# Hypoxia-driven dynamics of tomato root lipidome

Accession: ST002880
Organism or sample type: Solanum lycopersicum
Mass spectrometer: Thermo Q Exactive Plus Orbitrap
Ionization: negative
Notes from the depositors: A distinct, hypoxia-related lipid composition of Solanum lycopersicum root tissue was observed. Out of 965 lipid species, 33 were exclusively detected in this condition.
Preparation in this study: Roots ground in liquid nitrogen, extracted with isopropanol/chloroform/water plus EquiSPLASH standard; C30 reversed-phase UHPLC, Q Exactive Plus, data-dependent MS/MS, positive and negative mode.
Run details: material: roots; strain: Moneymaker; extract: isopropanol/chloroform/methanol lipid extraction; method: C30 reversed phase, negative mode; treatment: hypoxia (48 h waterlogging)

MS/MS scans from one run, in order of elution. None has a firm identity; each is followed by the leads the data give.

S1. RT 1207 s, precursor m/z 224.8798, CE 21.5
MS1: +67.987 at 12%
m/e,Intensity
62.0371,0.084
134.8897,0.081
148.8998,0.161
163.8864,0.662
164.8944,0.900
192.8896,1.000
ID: Reads as inorganic or metal-containing ion.

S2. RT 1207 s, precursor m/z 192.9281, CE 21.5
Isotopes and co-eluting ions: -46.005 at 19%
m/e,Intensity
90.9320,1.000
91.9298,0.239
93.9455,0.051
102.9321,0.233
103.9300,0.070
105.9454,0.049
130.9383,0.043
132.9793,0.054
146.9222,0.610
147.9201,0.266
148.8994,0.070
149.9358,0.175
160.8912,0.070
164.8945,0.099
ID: Reads as inorganic or metal-containing ion.

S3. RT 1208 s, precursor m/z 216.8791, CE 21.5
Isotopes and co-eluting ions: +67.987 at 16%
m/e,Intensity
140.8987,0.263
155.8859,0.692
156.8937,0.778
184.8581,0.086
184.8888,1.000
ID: Reads as inorganic or metal-containing ion.

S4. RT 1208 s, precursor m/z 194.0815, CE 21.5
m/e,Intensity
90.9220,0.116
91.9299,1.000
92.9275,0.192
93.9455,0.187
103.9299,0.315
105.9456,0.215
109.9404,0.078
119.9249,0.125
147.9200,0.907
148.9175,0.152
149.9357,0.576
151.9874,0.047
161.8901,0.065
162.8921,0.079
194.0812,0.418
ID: Reads as inorganic or metal-containing ion. The spectrum may be mixed.

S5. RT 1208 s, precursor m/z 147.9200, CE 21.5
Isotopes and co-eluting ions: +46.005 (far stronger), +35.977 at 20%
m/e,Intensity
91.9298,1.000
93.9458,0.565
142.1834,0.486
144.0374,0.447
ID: Reads as inorganic or metal-containing ion. This scan alone may not settle the call.

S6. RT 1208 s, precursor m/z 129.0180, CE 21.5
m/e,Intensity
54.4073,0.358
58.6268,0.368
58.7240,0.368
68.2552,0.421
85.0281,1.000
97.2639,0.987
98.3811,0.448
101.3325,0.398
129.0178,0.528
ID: Reads as inorganic or metal-containing ion. This scan alone may not settle the call. The spectrum may be mixed.

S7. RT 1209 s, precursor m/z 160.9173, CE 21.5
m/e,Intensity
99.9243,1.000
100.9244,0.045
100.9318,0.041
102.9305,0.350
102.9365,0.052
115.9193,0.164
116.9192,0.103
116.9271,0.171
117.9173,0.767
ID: Reads as inorganic or metal-containing ion. The spectrum may be mixed.

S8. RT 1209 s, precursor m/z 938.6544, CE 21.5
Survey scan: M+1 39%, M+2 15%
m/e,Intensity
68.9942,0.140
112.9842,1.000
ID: Tentative composition C50H93NNaO13-. This ion alone may not settle the call.
